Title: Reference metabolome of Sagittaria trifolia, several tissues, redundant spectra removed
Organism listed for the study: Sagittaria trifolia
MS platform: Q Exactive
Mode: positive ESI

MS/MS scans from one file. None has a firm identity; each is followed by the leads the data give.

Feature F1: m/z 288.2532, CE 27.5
[55.055, 11] [C4H7+]  [56.050, 9] [C3H6N+]  [67.055, 35] [C5H7+]  [69.071, 10] [C5H9+]  [70.066, 16] [C4H8N+]
[71.050, 8] [C4H7O+]  [79.055, 22] [C6H7+]  [81.071, 42] [C6H9+]  [91.055, 10] [C7H7+]  [93.070, 26] [C7H9+]
[95.086, 36] [C7H11+]  [96.081, 17] [C6H10N+]  [105.070, 10] [C8H9+]  [107.086, 17] [C8H11+]  [109.102, 14] [C8H13+]
[121.101, 17] [C9H13+]  [135.044, 7]  [135.117, 13] [C10H15+]  [235.206, 7] [C16H27O+ (2 H2O + NH3 lost)]  [252.232, 37] [C16H30NO+ (2 H2O lost)]
[270.243, 66] [C16H32NO2+ (H2O lost)]  [288.253, 100] [C16H34NO3+ (precursor)]
Annotation: Ion C16H34NO3+, likely [M+H]+ of C16H33NO3; structure open.

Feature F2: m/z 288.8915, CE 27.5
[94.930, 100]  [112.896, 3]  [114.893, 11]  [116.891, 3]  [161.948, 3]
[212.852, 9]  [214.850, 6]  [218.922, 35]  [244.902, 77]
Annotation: Likely inorganic or metal-containing ion.

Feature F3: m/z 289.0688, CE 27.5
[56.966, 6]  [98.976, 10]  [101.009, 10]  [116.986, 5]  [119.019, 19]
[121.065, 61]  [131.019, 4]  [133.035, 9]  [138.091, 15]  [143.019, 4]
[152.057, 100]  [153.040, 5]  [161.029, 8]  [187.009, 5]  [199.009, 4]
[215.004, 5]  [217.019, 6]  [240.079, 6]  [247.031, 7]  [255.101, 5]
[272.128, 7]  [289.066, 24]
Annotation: Low-mass fragments fit 138.091 C8H12NO+, 121.065 C8H9O+.

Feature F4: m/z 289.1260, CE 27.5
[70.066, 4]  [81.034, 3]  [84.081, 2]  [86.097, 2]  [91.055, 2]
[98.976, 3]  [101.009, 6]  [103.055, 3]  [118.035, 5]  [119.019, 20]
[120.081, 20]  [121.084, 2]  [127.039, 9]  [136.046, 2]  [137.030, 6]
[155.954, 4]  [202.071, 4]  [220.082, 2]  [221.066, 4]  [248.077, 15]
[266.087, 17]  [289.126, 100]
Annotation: Low-mass fragments fit 120.081 C8H10N+, 103.055 C8H7+, 84.081 C5H10N+. Possible markers: 120.081 (phenylalanine immonium).

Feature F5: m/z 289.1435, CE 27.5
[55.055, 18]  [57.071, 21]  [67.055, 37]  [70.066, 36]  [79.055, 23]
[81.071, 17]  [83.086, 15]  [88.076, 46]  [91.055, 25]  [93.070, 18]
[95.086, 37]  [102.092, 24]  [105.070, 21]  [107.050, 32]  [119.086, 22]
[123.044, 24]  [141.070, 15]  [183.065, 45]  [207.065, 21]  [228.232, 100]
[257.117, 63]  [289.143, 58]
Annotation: Losses from the precursor: CH4O to 257.117. Low-mass fragments fit 141.070 C11H9+, 123.044 C7H7O2+, 119.086 C9H11+, 107.050 C7H7O+, 105.070 C8H9+, 102.092 C5H12NO+, 95.086 C7H11+, 93.070 C7H9+, 91.055 C7H7+, 88.076 C4H10NO+, 83.086 C6H11+. Possible markers: 91.055 (benzyl or tropylium).

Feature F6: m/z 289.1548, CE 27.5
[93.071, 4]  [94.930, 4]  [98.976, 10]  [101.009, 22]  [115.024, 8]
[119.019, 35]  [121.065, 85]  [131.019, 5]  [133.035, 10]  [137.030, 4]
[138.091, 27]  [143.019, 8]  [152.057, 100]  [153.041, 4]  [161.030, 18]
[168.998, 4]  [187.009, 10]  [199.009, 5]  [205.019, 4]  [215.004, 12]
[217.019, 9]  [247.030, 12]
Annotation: Low-mass fragments fit 138.091 C8H12NO+, 121.065 C8H9O+.

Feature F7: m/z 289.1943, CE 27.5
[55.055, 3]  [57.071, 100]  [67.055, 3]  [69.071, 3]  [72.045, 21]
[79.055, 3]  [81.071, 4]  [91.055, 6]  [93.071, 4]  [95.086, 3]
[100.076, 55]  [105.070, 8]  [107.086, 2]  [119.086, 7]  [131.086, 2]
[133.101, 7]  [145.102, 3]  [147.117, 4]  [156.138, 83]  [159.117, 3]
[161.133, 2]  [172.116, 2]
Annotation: Low-mass fragments fit 156.138 C9H18NO+, 133.101 C10H13+, 119.086 C9H11+, 105.070 C8H9+, 100.076 C5H10NO+, 91.055 C7H7+.

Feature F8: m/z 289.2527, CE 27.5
[67.055, 24] [C5H7+]  [69.071, 36] [C5H9+]  [81.071, 47] [C6H9+]  [93.070, 43] [C7H9+]  [95.086, 62] [C7H11+]
[105.070, 27] [C8H9+]  [107.086, 65] [C8H11+]  [109.102, 49] [C8H13+]  [119.086, 39] [C9H11+]  [121.101, 50] [C9H13+]
[123.117, 53] [C9H15+]  [133.101, 37] [C10H13+]  [135.117, 57] [C10H15+]  [147.117, 25] [C11H15+]  [149.133, 38] [C11H17+]
[159.117, 22] [C12H15+]  [161.132, 27] [C12H17+]  [163.148, 23] [C12H19+]  [175.148, 22] [C13H19+]  [215.179, 26] [C16H23+ (C4H10O lost)]
[271.242, 88] [C20H31+ (H2O lost)]  [289.253, 100] [C20H33O+ (precursor)]
Annotation: Ion C20H33O+, likely [M+H-H2O]+ of C20H34O2; structure open. Likely class: Fatty Acyls.

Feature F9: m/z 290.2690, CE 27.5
[55.055, 13] [C4H7+]  [57.034, 4] [C3H5O+]  [58.066, 4] [C3H8N+]  [67.055, 17] [C5H7+]  [69.071, 17] [C5H9+]
[70.066, 7] [C4H8N+]  [79.055, 5] [C6H7+]  [81.071, 19] [C6H9+]  [83.086, 6] [C6H11+]  [86.097, 5] [C5H12N+]
[93.071, 5] [C7H9+]  [95.086, 16] [C7H11+]  [97.102, 4] [C7H13+]  [107.086, 5] [C8H11+]  [109.102, 8] [C8H13+]
[117.070, 4]  [121.101, 4] [C9H13+]  [205.086, 7]  [236.238, 6] [C16H30N+ (3 H2O lost)]  [254.248, 43] [C16H32NO+ (2 H2O lost)]
[272.259, 56] [C16H34NO2+ (H2O lost)]  [290.269, 100] [C16H36NO3+ (precursor)]
Annotation: A weak lead: SPB 16:0;O3, C16H35NO3, [M+H]+.

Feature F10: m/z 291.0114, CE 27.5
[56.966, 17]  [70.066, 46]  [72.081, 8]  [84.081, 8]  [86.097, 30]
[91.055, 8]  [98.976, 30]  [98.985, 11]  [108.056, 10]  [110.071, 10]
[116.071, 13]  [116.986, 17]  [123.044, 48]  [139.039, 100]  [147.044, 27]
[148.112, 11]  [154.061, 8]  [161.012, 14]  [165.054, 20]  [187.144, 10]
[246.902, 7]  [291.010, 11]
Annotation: Low-mass fragments fit 154.061 C6H8N3O2+, 139.039 C7H7O3+, 123.044 C7H7O2+, 110.071 C5H8N3+, 108.056 C5H6N3+, 84.081 C5H10N+.

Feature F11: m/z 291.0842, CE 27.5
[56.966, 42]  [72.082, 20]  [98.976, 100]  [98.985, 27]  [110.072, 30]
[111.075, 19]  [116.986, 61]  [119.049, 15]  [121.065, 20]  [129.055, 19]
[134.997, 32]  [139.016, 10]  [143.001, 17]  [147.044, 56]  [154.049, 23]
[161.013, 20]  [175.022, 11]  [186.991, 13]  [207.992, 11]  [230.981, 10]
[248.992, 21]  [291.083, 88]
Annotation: Low-mass fragments fit 129.055 C6H9O3+, 121.065 C8H9O+, 110.072 C5H8N3+. Possible markers: 110.072 (histidine immonium).

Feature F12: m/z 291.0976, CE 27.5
[72.082, 5] [C4H10N+]  [118.065, 13] [C8H8N+]  [130.065, 99] [C9H8N+]  [132.081, 33] [C9H10N+]  [142.065, 9] [C10H8N+]
[144.081, 6] [C10H10N+]  [146.060, 17] [C9H8NO+]  [147.044, 20] [C9H7O2+]  [157.076, 5] [C10H9N2+]  [158.084, 5]
[159.092, 92] [C10H11N2+]  [160.075, 6] [C10H10NO+]  [170.060, 33] [C11H8NO+]  [183.092, 5] [C12H11N2+]  [184.076, 20] [C12H10NO+]
[185.071, 44] [C11H9N2O+]  [188.071, 40] [C11H10NO2+]  [200.071, 10] [C12H10NO2+ (C2H5NO3 lost)]  [201.102, 12] [C12H13N2O+ (C2H2O4 lost)]  [227.081, 46] [C13H11N2O2+ (CH2O2 + H2O lost)]
[245.092, 100] [C13H13N2O3+ (CH2O2 lost)]  [273.087, 12] [C14H13N2O4+ (H2O lost)]
Annotation: Tentatively Malonyltryptophan, O=C(O)CC(=O)NC(Cc1c[nH]c2ccccc12)C(=O)O (C14H14N2O5, [M+H]+). Likely class: Carboxylic acids and derivatives.
Chance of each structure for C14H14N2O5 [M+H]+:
  Malonyltryptophan, O=C(O)CC(=O)NC(Cc1c[nH]c2ccccc12)C(=O)O (0.68)
  none of these (0.32)

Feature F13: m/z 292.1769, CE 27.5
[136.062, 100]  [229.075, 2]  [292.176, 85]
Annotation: Low-mass fragments fit 136.062 C5H6N5+. Possible markers: 136.062 (protonated adenine). Ranked ion formulas (unconfirmed): C14H22N5O2+, score 0.65. Top candidate: [M+H]+ of C14H21N5O2.

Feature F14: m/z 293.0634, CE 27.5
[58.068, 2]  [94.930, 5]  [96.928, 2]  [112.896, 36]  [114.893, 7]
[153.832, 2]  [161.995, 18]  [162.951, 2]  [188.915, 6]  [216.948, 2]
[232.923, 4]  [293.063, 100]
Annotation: Likely inorganic or metal-containing ion.

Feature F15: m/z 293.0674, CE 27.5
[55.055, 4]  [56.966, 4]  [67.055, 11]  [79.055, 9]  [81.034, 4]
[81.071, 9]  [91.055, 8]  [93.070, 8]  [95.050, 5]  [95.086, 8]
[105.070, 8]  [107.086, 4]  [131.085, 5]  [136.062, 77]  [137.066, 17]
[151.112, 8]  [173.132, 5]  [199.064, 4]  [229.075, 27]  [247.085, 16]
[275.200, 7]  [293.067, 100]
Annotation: Low-mass fragments fit 151.112 C10H15O+, 136.062 C5H6N5+, 131.085 C10H11+, 105.070 C8H9+, 95.086 C7H11+, 95.050 C6H7O+, 93.070 C7H9+, 91.055 C7H7+, 81.034 C5H5O+. Possible markers: 136.062 (protonated adenine).

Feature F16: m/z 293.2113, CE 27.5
[55.055, 14] [C4H7+]  [57.034, 14] [C3H5O+]  [57.071, 46] [C4H9+]  [67.055, 17] [C5H7+]  [79.055, 22] [C6H7+]
[81.071, 23] [C6H9+]  [91.055, 21] [C7H7+]  [93.071, 32] [C7H9+]  [95.050, 17] [C6H7O+]  [95.086, 18] [C7H11+]
[105.070, 25] [C8H9+]  [107.086, 21] [C8H11+]  [111.044, 19] [C6H7O2+]  [119.086, 18] [C9H11+]  [153.055, 16] [C8H9O3+]
[181.050, 22]  [191.106, 26] [C12H15O2+]  [209.117, 55] [C12H17O3+ (C6H12 lost)]  [219.175, 19] [C15H23O+ (C3H6O2 lost)]  [237.112, 100]
[275.201, 54] [C18H27O2+ (H2O lost)]  [293.211, 18] [C18H29O3+ (precursor)]
Annotation: Ion formula C18H29O3+; adduct and structure open.

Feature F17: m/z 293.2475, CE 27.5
[55.055, 8] [C4H7+]  [67.055, 93] [C5H7+]  [69.071, 11] [C5H9+]  [79.055, 15] [C6H7+]  [81.071, 100] [C6H9+]
[83.086, 6] [C6H11+]  [91.055, 6] [C7H7+]  [93.070, 15] [C7H9+]  [95.086, 75] [C7H11+]  [105.070, 5] [C8H9+]
[107.086, 9] [C8H11+]  [109.102, 31] [C8H13+]  [121.101, 9] [C9H13+]  [123.117, 18] [C9H15+]  [131.086, 7] [C10H11+]
[135.117, 7] [C10H15+]  [137.133, 10] [C10H17+]  [145.101, 5] [C11H13+]  [173.132, 6]  [243.211, 6] [C18H27+ (CH6O2 lost)]
[261.221, 8] [C18H29O+ (CH4O lost)]  [293.246, 17] [C19H33O2+ (precursor)]
Annotation: A weak lead: FA 18:3 methyl ester, C19H32O2, [M+H]+.

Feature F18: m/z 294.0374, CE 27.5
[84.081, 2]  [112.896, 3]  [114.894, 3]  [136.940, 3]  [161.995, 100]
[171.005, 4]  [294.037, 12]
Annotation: Losses from the precursor: C5H8O4 to 161.995. Ranked ion formulas (unconfirmed): C9H13NO8P+, score 0.78. Top candidate: [M+H]+ of C9H12NO8P. Under C9H13NO8P+: fragment formulas: 171.005 C3H8O6P+, 161.995 C4H5NO4P+.

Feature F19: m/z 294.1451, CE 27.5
[56.050, 5] [C3H6N+]  [72.082, 7] [C4H10N+]  [83.061, 71] [C4H7N2+]  [84.045, 65] [C4H6NO+]  [98.976, 3]
[101.072, 8] [C4H9N2O+]  [120.081, 100] [C8H10N+]  [135.044, 6] [C8H7O2+]  [145.028, 7] [C9H5O2+]  [147.044, 8] [C9H7O2+]
[147.149, 4]  [148.048, 9]  [161.060, 5] [C10H9O2+]  [163.039, 41] [C9H7O3+]  [166.087, 37] [C9H12NO2+]
[177.055, 5] [C10H9O3+]  [186.092, 8] [C12H12NO+]  [230.129, 9] [C13H16N3O+ (CH2O2 + H2O lost)]  [231.113, 30] [C13H15N2O2+ (CH5NO2 lost)]  [276.134, 67] [C14H18N3O3+ (H2O lost)]
[277.118, 39] [C14H17N2O4+ (NH3 lost)]  [294.142, 5]
Annotation: Tentatively Gln-Phe, NC(=O)CCC(N)C(=O)NC(Cc1ccccc1)C(=O)O or a related isomer (C14H19N3O4, [M+H]+). Likely class: Carboxylic acids and derivatives.
Chance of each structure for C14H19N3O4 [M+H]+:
  Gln-Phe, NC(=O)CCC(N)C(=O)NC(Cc1ccccc1)C(=O)O (0.68)
  none of these (0.32)

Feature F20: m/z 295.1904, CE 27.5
[55.019, 7] [C3H3O+]  [55.055, 4] [C4H7+]  [67.055, 5] [C5H7+]  [69.071, 4] [C5H9+]  [79.055, 5] [C6H7+]
[81.071, 31] [C6H9+]  [86.097, 7]  [93.071, 5] [C7H9+]  [95.086, 6] [C7H11+]  [107.086, 4] [C8H11+]
[109.065, 14] [C7H9O+]  [111.044, 12] [C6H7O2+]  [125.000, 5]  [133.102, 4] [C10H13+]  [137.060, 100] [C8H9O2+]
[147.117, 5] [C11H15+]  [184.074, 17] [C9H12O4+•]  [203.179, 5] [C15H23+ (C2H4O4 lost)]  [231.174, 8] [C16H23O+ (CH2O2 + H2O lost)]  [249.185, 10] [C16H25O2+ (CH2O2 lost)]
[277.180, 49] [C17H25O3+ (H2O lost)]  [295.192, 6] [C17H27O4+ (precursor)]
Annotation: Ion C17H27O4+, likely [M+H]+ of C17H26O4; structure open.

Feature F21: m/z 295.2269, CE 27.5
[53.039, 14] [C4H5+]  [55.055, 18] [C4H7+]  [67.055, 42] [C5H7+]  [69.071, 44] [C5H9+]  [79.055, 27] [C6H7+]
[81.034, 55] [C5H5O+]  [81.071, 51] [C6H9+]  [83.086, 11] [C6H11+]  [91.055, 18] [C7H7+]  [93.071, 36] [C7H9+]
[95.050, 30] [C6H7O+]  [95.086, 23] [C7H11+]  [105.070, 28] [C8H9+]  [107.086, 27] [C8H11+]  [109.065, 14] [C7H9O+]
[109.102, 13] [C8H13+]  [133.101, 12] [C10H13+]  [137.060, 28] [C8H9O2+]  [147.117, 11] [C11H15+]  [151.112, 30] [C10H15O+]
[161.133, 18] [C12H17+]  [277.216, 100] [C18H29O2+ (H2O lost)]
Annotation: A weak lead: FA 18:3;O, C18H30O3, [M+H]+.

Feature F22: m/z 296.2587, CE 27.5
[55.055, 6] [C4H7+]  [56.050, 4] [C3H6N+]  [58.066, 4] [C3H8N+]  [67.055, 20] [C5H7+]  [69.071, 5] [C5H9+]
[69.900, 4]  [70.066, 30] [C4H8N+]  [72.045, 9] [C3H6NO+]  [79.055, 9] [C6H7+]  [80.949, 3]
[81.071, 20] [C6H9+]  [91.055, 5] [C7H7+]  [93.071, 13] [C7H9+]  [95.086, 16] [C7H11+]  [104.993, 4]
[105.070, 4] [C8H9+]  [107.086, 6] [C8H11+]  [109.102, 6] [C8H13+]  [121.101, 5] [C9H13+]  [148.043, 14]
[278.248, 48] [C18H32NO+ (H2O lost)]  [296.259, 100] [C18H34NO2+ (precursor)]
Annotation: Ion C18H34NO2+, likely [M+H]+ of C18H33NO2; structure open.
